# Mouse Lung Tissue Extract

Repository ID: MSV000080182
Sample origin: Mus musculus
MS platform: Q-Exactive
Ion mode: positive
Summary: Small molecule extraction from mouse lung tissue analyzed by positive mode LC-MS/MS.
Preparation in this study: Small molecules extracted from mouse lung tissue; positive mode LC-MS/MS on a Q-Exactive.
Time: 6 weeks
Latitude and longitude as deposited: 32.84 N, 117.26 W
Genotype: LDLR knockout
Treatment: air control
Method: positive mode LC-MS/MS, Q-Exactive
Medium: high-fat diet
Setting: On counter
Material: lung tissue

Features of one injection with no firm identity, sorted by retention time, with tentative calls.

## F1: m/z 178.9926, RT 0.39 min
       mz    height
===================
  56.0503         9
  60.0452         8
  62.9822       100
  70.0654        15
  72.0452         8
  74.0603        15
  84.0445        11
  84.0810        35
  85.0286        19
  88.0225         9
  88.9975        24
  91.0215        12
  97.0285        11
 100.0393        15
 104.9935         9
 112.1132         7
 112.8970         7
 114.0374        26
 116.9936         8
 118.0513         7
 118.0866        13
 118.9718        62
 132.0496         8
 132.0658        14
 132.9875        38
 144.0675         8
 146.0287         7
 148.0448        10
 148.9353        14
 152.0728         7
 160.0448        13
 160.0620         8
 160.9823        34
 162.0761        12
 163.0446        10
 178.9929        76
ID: Neutral losses: H2O to 160.9823, CH2O2 to 132.9875, C2H4O2 to 118.9718. No confident formula. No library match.

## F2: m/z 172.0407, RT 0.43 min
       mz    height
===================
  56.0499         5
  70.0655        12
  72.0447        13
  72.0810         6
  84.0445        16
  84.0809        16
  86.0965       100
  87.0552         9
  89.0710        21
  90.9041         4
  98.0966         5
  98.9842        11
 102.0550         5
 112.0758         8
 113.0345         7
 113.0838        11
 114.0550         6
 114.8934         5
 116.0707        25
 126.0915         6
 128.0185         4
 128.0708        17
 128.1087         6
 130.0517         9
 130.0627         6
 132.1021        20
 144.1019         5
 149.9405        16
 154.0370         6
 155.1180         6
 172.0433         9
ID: Composition C5H11NNaO2S+; not identified further. This ion alone may not settle the call. Much of the strong signal is not assigned to this ion.

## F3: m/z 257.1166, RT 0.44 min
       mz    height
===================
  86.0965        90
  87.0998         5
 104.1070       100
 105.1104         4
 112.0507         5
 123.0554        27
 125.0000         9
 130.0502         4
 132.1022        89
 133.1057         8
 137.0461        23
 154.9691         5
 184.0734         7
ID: Low-mass fragments fit 104.1070 C5H14NO+, 86.0965 C5H12N+. Commonly read as 104.1070 (choline), though other structures fit. Formula candidates: C8H21N2O5S+, score 0.29. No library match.
